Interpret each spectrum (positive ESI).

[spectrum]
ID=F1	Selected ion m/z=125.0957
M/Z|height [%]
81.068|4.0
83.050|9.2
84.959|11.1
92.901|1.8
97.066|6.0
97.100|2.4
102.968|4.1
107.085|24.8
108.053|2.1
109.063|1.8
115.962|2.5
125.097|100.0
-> Ion C8H13O+, likely [M+H]+ of C8H12O; structure open. A better scan would help confirm this. It comes off at 1.0 min.
Peak assignments: 83.050 C5H7O+ (C3H6 lost); 107.085 C8H11+ (H2O lost); 125.097 C8H13O+ precursor
Ranked candidates for C8H12O [M+H]+: 2,3-Dimethyl-2-cyclohexen-1-one, CC1=C(C)C(=O)CCC1: 4%; 3,4-dimethylcyclohex-2-en-1-one, CC1=CC(=O)CCC1C: 3%; 1-Acetyl-1-cyclohexene, CC(=O)C1=CCCCC1: 3%; something else: 90%

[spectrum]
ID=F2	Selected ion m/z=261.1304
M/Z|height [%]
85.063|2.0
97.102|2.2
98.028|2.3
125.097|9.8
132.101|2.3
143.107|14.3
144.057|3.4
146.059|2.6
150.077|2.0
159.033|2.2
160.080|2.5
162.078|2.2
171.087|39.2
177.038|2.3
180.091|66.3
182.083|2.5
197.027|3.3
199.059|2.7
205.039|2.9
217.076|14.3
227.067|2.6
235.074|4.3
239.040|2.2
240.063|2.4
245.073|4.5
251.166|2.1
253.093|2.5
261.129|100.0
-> Fragments with one fitting formula: 171.087 C6H11N4O2+, 125.097 C8H13O+. No confident formula. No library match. It comes off at 1.0 min.

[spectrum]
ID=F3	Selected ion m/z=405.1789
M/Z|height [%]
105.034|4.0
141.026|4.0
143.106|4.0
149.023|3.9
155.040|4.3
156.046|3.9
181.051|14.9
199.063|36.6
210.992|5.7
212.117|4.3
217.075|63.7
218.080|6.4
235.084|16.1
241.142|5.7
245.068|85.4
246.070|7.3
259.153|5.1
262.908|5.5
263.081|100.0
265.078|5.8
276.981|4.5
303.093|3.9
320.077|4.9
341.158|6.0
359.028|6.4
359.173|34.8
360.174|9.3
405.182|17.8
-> Ion formula probably C24H25N2O4+. A better scan would help confirm this. It comes off at 1.0 min.
Peak assignments: 105.034 C7H5O+; 143.106 C8H15O2+; 199.063 C12H9NO2+•; 217.075 C15H9N2+; 235.084 C12H13NO4+•; 245.068 C13H11NO4+•; 263.081 C16H11N2O2+; 405.182 C24H25N2O4+ precursor

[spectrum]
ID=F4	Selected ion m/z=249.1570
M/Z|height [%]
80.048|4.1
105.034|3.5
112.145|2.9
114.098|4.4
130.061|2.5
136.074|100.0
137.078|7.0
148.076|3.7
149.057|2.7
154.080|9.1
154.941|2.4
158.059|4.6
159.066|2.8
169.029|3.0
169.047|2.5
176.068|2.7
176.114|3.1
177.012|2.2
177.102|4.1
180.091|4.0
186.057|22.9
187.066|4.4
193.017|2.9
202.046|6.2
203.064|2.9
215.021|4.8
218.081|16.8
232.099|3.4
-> Ion formula probably C12H22N2NaO2+. This ion alone may not settle the call. It comes off at 1.0 min.
Peak assignments: 80.048 C3H7NNa+; 136.074 C6H11NNaO+

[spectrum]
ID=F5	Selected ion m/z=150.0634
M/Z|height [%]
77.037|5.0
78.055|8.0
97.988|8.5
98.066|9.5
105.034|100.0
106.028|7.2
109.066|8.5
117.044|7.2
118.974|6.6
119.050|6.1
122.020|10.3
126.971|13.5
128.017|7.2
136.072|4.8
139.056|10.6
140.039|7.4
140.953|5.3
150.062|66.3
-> Fragments with one fitting formula: 78.055 C2H8NO2+. No confident formula. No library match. It comes off at 1.0 min.

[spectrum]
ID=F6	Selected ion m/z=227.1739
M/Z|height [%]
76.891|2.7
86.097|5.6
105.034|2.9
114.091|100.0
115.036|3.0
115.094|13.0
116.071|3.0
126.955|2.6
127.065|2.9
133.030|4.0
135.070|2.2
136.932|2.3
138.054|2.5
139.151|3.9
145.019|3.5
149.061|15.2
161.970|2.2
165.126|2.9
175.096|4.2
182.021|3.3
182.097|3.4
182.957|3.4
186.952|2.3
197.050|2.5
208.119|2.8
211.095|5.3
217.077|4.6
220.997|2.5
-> Ion formula probably C12H23N2O2+. It comes off at 1.1 min.
Peak assignments: 86.097 C5H12N+; 114.091 C6H12NO+

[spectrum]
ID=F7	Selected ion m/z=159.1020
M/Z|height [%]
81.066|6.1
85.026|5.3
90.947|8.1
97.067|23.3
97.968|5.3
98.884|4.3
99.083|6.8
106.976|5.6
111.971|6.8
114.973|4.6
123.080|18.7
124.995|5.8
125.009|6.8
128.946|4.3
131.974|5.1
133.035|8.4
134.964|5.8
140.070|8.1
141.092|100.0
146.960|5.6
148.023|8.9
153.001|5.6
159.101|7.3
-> Ion C8H15O3+, likely [M+H]+ of C8H14O3; structure open. A better scan would help confirm this. It comes off at 1.1 min.
Peak assignments: 123.080 C8H11O+ (2 H2O lost); 141.092 C8H13O2+ (H2O lost); 159.101 C8H15O3+ precursor

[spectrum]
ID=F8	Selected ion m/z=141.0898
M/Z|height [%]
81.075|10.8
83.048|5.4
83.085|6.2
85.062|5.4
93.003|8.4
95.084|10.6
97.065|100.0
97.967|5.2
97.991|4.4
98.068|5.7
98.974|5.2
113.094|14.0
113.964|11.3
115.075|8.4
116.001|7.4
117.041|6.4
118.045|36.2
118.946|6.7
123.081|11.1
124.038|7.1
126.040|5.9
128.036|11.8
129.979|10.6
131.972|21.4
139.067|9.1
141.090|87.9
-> Mass differences fit CO to 113.094, CH2O2 to 95.084. Fragments with one fitting formula: 97.065 C6H9O+, 83.085 C6H11+. No confident formula. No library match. It comes off at 1.1 min.

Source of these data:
Organism: Homo sapiens
Instrument: maXis
Preparation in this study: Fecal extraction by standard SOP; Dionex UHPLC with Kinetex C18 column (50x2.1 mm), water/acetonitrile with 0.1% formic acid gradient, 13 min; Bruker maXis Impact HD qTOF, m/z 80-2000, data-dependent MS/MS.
Sample: material: feces
Title: Danone fermentation study
Tags: fecal, fermentation, fermented foods
